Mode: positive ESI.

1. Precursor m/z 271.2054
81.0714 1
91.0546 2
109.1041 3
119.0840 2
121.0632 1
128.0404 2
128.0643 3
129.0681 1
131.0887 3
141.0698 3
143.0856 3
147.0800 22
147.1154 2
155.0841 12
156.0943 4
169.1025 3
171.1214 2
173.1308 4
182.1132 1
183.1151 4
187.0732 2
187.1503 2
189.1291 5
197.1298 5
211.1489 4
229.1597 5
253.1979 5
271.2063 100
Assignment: Neutral losses: C3H6 to 229.1597. Fragments with one fitting formula: 169.1025 C13H13+, 143.0856 C11H11+, 141.0698 C11H9+, 91.0546 C7H7+. No confident formula. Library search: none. Observed at 136 s.

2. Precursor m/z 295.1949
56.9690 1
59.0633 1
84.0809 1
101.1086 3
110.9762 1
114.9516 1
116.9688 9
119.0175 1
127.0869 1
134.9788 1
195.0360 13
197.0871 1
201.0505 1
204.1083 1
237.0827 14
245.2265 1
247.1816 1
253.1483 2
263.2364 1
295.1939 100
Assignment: Neutral losses: C3H6 to 253.1483. Fragments with one fitting formula: 101.1086 C5H13N2+. No confident formula. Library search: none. Observed at 133 s.

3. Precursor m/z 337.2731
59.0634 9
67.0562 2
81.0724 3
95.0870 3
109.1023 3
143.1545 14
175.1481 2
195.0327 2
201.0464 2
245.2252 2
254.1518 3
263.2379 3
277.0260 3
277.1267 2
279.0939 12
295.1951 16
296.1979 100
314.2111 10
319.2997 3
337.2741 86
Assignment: Tentative composition C21H37O3+. This ion alone may not settle the call. Much of the strong signal is not assigned to this ion. Observed at 132 s.

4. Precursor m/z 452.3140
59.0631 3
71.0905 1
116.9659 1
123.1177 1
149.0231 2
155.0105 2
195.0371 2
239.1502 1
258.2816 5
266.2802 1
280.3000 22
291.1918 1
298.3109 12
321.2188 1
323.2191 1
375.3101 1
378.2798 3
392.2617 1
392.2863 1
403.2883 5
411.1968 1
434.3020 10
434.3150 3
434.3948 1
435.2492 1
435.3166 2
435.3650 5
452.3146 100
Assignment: Probably LPE O-17:1, C22H46NO6P, as [M+H]+. Observed at 141 s.
Fragment ions: 149.0231: C8H5O3+ | 155.0105: C3H8O5P+ | 258.2816: C16H36NO+ | 280.3000: C19H38N+ | 298.3109: C19H40NO+ | 321.2188: C16H34O4P+ | 378.2798: C19H41NO4P+ loss of C3H6O2 | 434.3020: C22H45NO5P+ loss of H2O | 452.3146: C22H47NO6P+ (precursor)

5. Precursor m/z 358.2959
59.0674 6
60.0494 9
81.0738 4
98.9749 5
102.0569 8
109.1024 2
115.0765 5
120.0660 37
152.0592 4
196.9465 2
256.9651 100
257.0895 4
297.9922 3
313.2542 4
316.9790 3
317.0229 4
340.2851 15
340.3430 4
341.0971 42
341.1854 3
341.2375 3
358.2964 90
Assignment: Neutral losses: H2O to 340.2851. Fragments with one fitting formula: 120.0660 C4H10NO3+. No confident formula. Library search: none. Observed at 139 s.

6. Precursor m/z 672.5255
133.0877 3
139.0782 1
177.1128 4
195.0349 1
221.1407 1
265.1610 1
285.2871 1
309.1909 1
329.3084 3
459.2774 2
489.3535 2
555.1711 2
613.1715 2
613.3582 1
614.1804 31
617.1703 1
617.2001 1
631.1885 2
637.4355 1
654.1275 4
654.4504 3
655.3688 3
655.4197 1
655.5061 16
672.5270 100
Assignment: Tentative composition C34H74NO11+. The call may need more than this one scan. Observed at 140 s.

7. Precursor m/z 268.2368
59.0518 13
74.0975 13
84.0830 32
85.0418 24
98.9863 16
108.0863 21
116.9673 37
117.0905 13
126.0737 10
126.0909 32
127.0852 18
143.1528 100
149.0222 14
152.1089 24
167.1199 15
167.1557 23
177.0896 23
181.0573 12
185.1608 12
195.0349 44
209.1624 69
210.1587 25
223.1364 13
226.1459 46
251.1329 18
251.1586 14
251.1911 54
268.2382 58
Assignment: Neutral losses: C3H9N to 209.1624. Fragments with one fitting formula: 74.0975 C4H12N+. No confident formula. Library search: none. Observed at 139 s.

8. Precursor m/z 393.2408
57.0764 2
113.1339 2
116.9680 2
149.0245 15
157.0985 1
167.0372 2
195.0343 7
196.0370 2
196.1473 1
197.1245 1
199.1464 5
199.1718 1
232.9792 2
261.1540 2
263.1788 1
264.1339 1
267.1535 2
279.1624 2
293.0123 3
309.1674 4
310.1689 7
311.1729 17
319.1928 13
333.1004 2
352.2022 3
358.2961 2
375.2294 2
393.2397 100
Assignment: The ion is C21H38KO4+. This ion alone may not settle the call. Observed at 134 s.

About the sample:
Organism: Homo sapiens
Sample: material: white subcutaneous adipose tissue; method: QTOF positive mode
Title: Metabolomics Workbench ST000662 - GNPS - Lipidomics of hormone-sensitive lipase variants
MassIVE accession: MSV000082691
